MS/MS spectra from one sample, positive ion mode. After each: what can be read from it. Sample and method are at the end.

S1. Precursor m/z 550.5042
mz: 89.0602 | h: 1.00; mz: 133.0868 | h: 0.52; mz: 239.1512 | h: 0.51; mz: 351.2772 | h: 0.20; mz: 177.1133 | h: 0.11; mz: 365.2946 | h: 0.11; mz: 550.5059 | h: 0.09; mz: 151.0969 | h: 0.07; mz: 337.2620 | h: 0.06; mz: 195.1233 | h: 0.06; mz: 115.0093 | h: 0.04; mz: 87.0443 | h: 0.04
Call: Ion C31H68NO6+, likely [M+NH4]+ of C31H64O6; structure open. tR 13.9 min.

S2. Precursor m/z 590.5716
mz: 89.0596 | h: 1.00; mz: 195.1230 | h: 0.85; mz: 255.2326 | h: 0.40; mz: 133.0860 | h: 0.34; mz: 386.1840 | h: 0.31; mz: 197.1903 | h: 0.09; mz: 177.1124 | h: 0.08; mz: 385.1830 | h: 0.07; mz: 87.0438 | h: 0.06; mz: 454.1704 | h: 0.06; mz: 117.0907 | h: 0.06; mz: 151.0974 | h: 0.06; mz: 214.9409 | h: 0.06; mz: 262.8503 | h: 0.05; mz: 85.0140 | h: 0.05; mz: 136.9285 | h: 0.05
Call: Ion formula probably C35H76NO5+. tR 13.9 min.
Structure candidates for C35H72O5 [M+NH4]+, most likely first: CCCCCCCCCCCCCCCCCCCCCCCCCCCOCCOCCOCCOCCO (in silico) 18%; not listed 82%
Assigned peaks: m/z 87.0438 C4H7O2+; m/z 117.0907 C6H13O2+; m/z 195.1230 C8H19O5+; m/z 197.1903 C13H25O+

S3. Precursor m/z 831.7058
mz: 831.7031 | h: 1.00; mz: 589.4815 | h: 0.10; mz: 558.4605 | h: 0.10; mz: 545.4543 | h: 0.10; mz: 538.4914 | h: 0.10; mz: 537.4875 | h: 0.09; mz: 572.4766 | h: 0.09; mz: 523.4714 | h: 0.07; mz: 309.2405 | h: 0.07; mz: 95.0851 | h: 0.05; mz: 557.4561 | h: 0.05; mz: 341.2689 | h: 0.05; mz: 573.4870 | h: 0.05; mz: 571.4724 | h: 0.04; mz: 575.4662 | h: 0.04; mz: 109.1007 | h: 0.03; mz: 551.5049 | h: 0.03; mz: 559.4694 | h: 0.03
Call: Ion formula probably C50H96NaO7+. tR 13.8 min.
Assigned peaks: m/z 95.0851 C7H11+; m/z 109.1007 C8H13+; m/z 309.2405 C17H34NaO3+; m/z 341.2689 C20H37O4+; m/z 523.4714 C33H63O4+; m/z 537.4875 C34H65O4+; m/z 545.4543 C33H62NaO4+; m/z 551.5049 C35H67O4+; m/z 559.4694 C34H64NaO4+; m/z 589.4815 C35H66NaO5+; m/z 831.7031 precursor

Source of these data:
Organism or sample type: Escherichia coli
Acquired on: Orbitrap ID-X
Extract: butanol
Method: Orbitrap ID-X LC-MS/MS
Project: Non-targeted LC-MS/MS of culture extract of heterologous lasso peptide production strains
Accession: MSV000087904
